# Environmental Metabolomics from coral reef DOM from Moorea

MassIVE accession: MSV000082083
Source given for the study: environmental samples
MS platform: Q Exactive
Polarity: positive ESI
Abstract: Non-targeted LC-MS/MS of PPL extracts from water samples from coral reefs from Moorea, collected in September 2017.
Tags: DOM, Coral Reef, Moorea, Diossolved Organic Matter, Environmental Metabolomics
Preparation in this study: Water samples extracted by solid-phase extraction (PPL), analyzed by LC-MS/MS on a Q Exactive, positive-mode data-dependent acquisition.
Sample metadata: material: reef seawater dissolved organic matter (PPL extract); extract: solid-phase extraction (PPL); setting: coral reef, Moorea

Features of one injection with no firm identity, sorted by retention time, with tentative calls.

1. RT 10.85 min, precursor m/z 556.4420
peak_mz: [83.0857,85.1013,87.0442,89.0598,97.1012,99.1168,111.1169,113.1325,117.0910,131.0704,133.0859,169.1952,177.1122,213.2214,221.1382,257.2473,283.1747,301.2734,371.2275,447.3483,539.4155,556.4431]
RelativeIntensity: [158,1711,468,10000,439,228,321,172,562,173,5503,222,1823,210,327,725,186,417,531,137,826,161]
ion: [null,"C6H13+","C4H7O2+","C4H9O2+","C7H13+",null,null,null,"C6H13O2+",null,"C6H13O3+",null,"C8H17O4+",null,null,"C16H33O2+",null,"C18H37O3+","C16H35O9+",null,"C28H59O9+ (NH3 lost)","precursor"]
Annotation: Tentatively Octaethylene glycol monododecyl ether, CCCCCCCCCCCCOCCOCCOCCOCCOCCOCCOCCOCCO or a related isomer (C28H58O9, [M+NH4]+). Likely class: Organooxygen compounds. Estimated probability 0.58.
Ranked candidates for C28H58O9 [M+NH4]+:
- Octaethylene glycol monododecyl ether, CCCCCCCCCCCCOCCOCCOCCOCCOCCOCCOCCOCCO (58%)
- something else (42%)

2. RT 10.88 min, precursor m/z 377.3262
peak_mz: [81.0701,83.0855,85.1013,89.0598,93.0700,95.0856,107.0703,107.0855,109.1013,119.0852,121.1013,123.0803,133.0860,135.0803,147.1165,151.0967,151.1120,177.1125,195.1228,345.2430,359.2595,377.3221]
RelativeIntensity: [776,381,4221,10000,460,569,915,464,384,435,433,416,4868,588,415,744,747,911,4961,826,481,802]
ion: ["C6H9+",null,"C6H13+",null,"C7H9+","C7H11+","C4H11O3+","C8H11+",null,"C9H11+","C9H13+","C8H11O+",null,"C9H11O+","C11H15+","C6H15O4+","C10H15O+",null,"C8H19O5+",null,null,"precursor"]
Annotation: Tentatively 2-[2-[2-(2-tridecoxyethoxy)ethoxy]ethoxy]ethanol, CCCCCCCCCCCCCOCCOCCOCCOCCO or a related isomer (C21H44O5, [M+H]+). Likely class: Organooxygen compounds. Estimated probability 0.60.
Ranked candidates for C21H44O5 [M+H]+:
- 2-[2-[2-(2-tridecoxyethoxy)ethoxy]ethoxy]ethanol, CCCCCCCCCCCCCOCCOCCOCCOCCO (60%)
- something else (40%)

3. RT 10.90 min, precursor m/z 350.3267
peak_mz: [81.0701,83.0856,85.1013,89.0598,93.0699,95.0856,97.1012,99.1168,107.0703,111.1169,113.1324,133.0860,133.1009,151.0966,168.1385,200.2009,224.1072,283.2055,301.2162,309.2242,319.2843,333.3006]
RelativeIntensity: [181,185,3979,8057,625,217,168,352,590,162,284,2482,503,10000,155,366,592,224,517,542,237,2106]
ion: [null,null,"C6H13+",null,"C7H9+",null,null,null,"C4H11O3+",null,null,null,"C10H13+","C6H15O4+",null,null,null,null,null,null,null,"C19H41O4+ (NH3 lost)"]
Annotation: Tentatively 2-[2-(2-tridecoxyethoxy)ethoxy]ethanol, CCCCCCCCCCCCCOCCOCCOCCO or a related isomer (C19H40O4, [M+NH4]+). Likely class: Organooxygen compounds. Estimated probability 0.56.
Ranked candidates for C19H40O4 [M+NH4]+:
- 2-[2-(2-tridecoxyethoxy)ethoxy]ethanol, CCCCCCCCCCCCCOCCOCCOCCO (56%)
- something else (44%)

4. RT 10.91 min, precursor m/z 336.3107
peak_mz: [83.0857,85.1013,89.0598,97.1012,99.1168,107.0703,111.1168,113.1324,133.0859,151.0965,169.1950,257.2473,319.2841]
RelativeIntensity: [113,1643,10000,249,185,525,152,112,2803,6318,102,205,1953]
ion: [null,"C6H13+",null,null,null,"C4H11O3+",null,null,null,"C6H15O4+",null,null,"C18H39O4+ (NH3 lost)"]
Annotation: [M+NH4]+ of C18H38O4; probably Triethylene Glycol Monododecyl Ether, CCCCCCCCCCCCOCCOCCOCCO or a near isomer. Likely class: Organooxygen compounds. Estimated probability 0.72.
Ranked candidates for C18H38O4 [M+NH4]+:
- Triethylene Glycol Monododecyl Ether, CCCCCCCCCCCCOCCOCCOCCO (72%)
- 2-[2-[2-(10-methylundecoxy)ethoxy]ethoxy]ethanol, CC(C)CCCCCCCCCOCCOCCOCCO (6%)
- 2-[2-[2-(3-methylundecoxy)ethoxy]ethoxy]ethanol, CCCCCCCCC(C)CCOCCOCCOCCO (5%)
- 2-[2-[2-(9-methylundecoxy)ethoxy]ethoxy]ethanol, CCC(C)CCCCCCCCOCCOCCOCCO (4%)
- 2-[2-[2-(5-methylundecoxy)ethoxy]ethoxy]ethanol, CCCCCCC(C)CCCCOCCOCCOCCO (3%)
- something else (10%)

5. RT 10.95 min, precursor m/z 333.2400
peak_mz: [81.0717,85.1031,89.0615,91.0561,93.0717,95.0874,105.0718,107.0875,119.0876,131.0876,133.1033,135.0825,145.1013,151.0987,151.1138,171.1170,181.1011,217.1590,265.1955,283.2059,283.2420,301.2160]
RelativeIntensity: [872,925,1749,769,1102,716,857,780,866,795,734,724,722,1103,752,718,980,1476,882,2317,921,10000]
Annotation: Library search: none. No formula scored well.

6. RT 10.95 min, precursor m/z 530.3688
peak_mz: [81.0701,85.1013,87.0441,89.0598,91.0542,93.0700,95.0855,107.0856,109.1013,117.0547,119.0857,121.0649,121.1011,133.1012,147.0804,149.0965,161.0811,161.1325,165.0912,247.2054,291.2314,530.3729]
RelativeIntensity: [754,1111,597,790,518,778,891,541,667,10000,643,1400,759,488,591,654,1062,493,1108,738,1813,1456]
ion: ["C6H9+","C6H13+","C4H7O2+",null,"C7H7+","C7H9+","C7H11+","C8H11+","C8H13+","C5H9O3+","C9H11+","C8H9O+","C9H13+","C10H13+","C10H11O+","C10H13O+","C7H13O4+","C12H17+","C10H13O2+","C17H27O+","C19H31O2+","precursor"]
Annotation: Tentatively CCCCCCCCCc1ccc(OCCOCCOCCOCCOCCOCC(=O)OC)cc1 or a related isomer (C28H48O8, [M+NH4]+). Estimated probability 0.51.
Ranked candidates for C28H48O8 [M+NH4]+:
- CCCCCCCCCc1ccc(OCCOCCOCCOCCOCCOCC(=O)OC)cc1 (27%)
- CCCCCCC(C)(C)c1ccc(OCCOCCOCCOCCOCCOCC(=O)OC)cc1 (in silico) (9%)
- something else (64%)

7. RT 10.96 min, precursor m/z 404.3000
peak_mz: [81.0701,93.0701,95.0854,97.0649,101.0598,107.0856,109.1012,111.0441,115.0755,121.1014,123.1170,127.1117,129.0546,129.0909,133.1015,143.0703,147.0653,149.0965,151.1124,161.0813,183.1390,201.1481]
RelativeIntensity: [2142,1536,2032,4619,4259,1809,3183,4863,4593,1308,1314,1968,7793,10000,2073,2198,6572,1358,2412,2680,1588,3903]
ion: ["C6H9+","C7H9+","C7H11+","C6H9O+","C5H9O2+","C8H11+","C8H13+","C6H7O2+","C6H11O2+","C9H13+","C9H15+","C8H15O+","C6H9O3+","C7H13O2+","C10H13+","C7H11O3+","C6H11O4+","C10H13O+","C10H15O+","C7H13O4+","C11H19O2+","C11H21O3+"]
Annotation: Ion C21H42NO6+, likely [M+NH4]+ of C21H38O6; structure open. A better scan would help confirm this. Estimated probability 0.88.

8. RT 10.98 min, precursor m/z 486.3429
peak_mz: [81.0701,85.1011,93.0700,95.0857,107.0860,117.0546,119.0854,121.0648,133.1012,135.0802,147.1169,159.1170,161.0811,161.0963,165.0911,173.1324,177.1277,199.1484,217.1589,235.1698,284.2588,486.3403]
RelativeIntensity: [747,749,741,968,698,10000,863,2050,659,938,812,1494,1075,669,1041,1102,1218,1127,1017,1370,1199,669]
ion: ["C6H9+","C6H13+","C7H9+","C7H11+","C8H11+","C5H9O3+","C9H11+","C8H9O+","C10H13+","C9H11O+","C11H15+","C12H15+","C7H13O4+","C11H13O+","C10H13O2+","C13H17+","C12H17O+","C15H19+","C15H21O+","C15H23O2+","C17H34NO2+","precursor"]
Annotation: Ion C26H48NO7+, likely [M+NH4]+ of C26H44O7; structure open. Estimated probability 0.89.

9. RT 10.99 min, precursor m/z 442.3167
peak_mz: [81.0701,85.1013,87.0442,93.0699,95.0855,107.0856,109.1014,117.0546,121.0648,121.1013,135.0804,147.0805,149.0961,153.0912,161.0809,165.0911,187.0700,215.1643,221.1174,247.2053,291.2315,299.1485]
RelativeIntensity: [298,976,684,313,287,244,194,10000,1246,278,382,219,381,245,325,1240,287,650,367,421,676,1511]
ion: [null,"C6H13+","C4H7O2+",null,null,null,null,"C5H9O3+","C8H9O+",null,null,null,null,null,null,"C10H13O2+",null,"C12H23O3+",null,"C17H27O+","C19H31O2+","C15H23O6+"]
Annotation: Tentatively CCCCCCCCCc1ccc(OCCOCCOCCOCC(=O)OC)cc1 or a related isomer (C24H40O6, [M+NH4]+). Likely class: Phenol ethers. Estimated probability 0.52.
Ranked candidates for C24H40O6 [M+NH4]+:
- CCCCCCCCCc1ccc(OCCOCCOCCOCC(=O)OC)cc1 (43%)
- CCCCCCC(C)(C)c1ccc(OCCOCCOCCOCC(=O)OC)cc1 (in silico) (4%)
- something else (53%)

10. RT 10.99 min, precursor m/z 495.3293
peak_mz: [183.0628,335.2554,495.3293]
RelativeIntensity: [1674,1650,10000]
ion: ["C7H12NaO4+","C19H36NaO3+","precursor"]
Annotation: Ion formula probably C26H48NaO7+. Estimated probability 0.86.

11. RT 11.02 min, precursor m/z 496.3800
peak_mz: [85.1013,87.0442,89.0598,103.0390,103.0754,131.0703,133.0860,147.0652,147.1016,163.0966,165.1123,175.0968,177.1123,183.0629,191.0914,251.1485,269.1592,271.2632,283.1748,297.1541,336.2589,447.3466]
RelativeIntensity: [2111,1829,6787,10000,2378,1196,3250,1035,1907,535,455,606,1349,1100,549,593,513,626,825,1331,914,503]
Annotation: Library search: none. No formula scored well. Fragments with one fitting formula: 163.0966 C7H15O4+, 147.1016 C7H15O3+, 147.0652 C6H11O4+, 133.0860 C6H13O3+, 131.0703 C6H11O3+, 103.0754 C5H11O2+, 103.0390 C4H7O3+, 89.0598 C4H9O2+, 87.0442 C4H7O2+, 85.1013 C6H13+. Possible markers: 133.0860 (polyethylene glycol unit), 89.0598 (polyethylene glycol unit).

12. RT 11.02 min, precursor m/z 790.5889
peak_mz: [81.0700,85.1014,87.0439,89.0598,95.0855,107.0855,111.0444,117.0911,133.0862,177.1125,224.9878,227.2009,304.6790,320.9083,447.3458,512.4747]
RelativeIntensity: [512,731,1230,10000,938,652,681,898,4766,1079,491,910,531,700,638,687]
ion: ["C6H9+","C6H13+","C4H7O2+","C4H9O2+","C7H11+","C8H11+","C6H7O2+","C6H13O2+","C6H13O3+","C8H17O4+","C5H5O10+","C14H27O2+",null,null,null,null]
Annotation: Ion C39H84NO14+, likely [M+NH4]+ of C39H80O14; structure open. Estimated probability 0.80.
Ranked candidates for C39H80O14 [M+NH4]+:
- CCCCCCCCCCCCCOCCOCCOCCOCCOCCOCCOCCOCCOCCOCCOCCOCCOCCO (45%)
- CC(C)CCCCCCCCCCOCCOCCOCCOCCOCCOCCOCCOCCOCCOCCOCCOCCOCCO (5%)
- something else (50%)

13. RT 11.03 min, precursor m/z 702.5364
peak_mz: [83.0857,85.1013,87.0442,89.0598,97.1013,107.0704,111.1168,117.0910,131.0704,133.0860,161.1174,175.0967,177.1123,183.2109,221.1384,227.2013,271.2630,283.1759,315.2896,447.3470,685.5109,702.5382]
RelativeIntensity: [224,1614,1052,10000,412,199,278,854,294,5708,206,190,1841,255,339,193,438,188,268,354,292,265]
ion: [null,"C6H13+","C4H7O2+","C4H9O2+","C7H13+",null,null,"C6H13O2+",null,"C6H13O3+",null,null,"C8H17O4+",null,null,null,"C17H35O2+",null,null,null,null,"precursor"]
Annotation: Ion C35H76NO12+, likely [M+NH4]+ of C35H72O12; structure open. Likely class: Organooxygen compounds. Estimated probability 0.80.
Ranked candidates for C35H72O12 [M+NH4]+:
- CCCCCCCCCCCCCOCCOCCOCCOCCOCCOCCOCCOCCOCCOCCOCCO (47%)
- CC(C)CCCCCCCCCCOCCOCCOCCOCCOCCOCCOCCOCCOCCOCCOCCO (4%)
- something else (49%)

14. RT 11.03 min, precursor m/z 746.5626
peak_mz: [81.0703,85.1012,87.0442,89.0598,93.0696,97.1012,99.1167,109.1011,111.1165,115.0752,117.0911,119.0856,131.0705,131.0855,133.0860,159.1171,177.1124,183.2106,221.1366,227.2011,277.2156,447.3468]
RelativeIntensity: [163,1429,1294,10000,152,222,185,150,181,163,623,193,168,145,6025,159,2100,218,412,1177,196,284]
ion: [null,"C6H13+","C4H7O2+","C4H9O2+",null,null,null,null,null,null,"C6H13O2+",null,null,null,"C6H13O3+",null,"C8H17O4+",null,null,"C14H27O2+",null,null]
Annotation: Tentatively CCCCCCCCCCCCCOCCOCCOCCOCCOCCOCCOCCOCCOCCOCCOCCOCCO or a related isomer (C37H76O13, [M+NH4]+). Estimated probability 0.50.
Ranked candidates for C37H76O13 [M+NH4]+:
- CCCCCCCCCCCCCOCCOCCOCCOCCOCCOCCOCCOCCOCCOCCOCCOCCO (37%)
- CC(C)CCCCCCCCCCOCCOCCOCCOCCOCCOCCOCCOCCOCCOCCOCCOCCO (4%)
- something else (59%)

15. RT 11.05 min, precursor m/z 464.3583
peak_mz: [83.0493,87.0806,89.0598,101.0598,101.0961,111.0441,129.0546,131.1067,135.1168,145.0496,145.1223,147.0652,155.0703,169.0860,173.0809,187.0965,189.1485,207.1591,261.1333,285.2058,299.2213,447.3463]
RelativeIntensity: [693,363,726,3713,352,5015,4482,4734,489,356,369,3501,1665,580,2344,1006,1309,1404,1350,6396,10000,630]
ion: ["C5H7O+",null,null,"C5H9O2+",null,"C6H7O2+","C6H9O3+","C7H15O2+","C10H15+",null,null,"C6H11O4+","C8H11O3+","C9H13O3+","C8H13O4+","C9H15O4+","C10H21O3+","C10H23O4+",null,null,null,null]
Annotation: Ion C24H50NO7+, likely [M+NH4]+ of C24H46O7; structure open. Estimated probability 0.90.
